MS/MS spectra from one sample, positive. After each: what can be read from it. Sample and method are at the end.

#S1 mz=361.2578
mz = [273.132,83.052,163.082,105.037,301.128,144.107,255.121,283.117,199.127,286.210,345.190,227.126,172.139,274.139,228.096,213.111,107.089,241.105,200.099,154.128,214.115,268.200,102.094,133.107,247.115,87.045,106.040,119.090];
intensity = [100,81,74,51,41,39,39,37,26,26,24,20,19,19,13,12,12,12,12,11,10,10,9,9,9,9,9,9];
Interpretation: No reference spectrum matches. No confident formula. By mass alone: 87.045 C4H7O2+. Elutes at 218 s.

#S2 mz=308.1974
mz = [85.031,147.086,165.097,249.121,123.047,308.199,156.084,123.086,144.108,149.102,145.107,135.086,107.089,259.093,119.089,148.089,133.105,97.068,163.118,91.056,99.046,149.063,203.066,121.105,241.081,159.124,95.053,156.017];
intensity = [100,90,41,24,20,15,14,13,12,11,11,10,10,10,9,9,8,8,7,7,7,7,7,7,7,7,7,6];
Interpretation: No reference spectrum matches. No confident formula. Elutes at 239 s.

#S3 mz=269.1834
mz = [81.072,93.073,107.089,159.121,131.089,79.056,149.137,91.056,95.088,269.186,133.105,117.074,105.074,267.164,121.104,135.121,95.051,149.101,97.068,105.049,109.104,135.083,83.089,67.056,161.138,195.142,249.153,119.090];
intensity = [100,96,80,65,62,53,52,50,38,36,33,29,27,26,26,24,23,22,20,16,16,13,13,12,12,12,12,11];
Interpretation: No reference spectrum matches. No confident formula. By mass alone: 67.056 C5H7+. Elutes at 268 s.

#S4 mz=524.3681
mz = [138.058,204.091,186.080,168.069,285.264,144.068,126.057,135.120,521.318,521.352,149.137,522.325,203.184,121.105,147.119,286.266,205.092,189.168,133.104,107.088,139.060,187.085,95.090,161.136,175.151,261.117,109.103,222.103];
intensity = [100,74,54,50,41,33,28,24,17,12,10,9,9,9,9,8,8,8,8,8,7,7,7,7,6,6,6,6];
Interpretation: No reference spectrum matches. No confident formula. By mass alone: 126.057 C6H8NO2+, 107.088 C8H11+. Elutes at 295 s.

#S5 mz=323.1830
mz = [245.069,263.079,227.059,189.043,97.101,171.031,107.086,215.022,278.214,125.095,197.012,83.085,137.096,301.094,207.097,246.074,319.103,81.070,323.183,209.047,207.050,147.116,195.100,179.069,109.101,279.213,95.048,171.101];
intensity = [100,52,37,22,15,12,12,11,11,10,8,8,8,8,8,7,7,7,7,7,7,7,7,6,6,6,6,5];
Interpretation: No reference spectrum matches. No confident formula. By mass alone: 97.101 C7H13+, 83.085 C6H11+. Elutes at 349 s.

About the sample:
Organism: Homo sapiens
Mass spectrometer: maXis
Preparation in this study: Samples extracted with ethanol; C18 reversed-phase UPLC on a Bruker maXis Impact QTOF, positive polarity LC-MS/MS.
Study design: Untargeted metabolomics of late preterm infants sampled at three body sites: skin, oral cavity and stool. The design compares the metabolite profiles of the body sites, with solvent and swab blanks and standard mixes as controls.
Material: feces
Method: C18 RP-UPLC maXis Impact positive mode
Clinical group: healthy late preterm infant
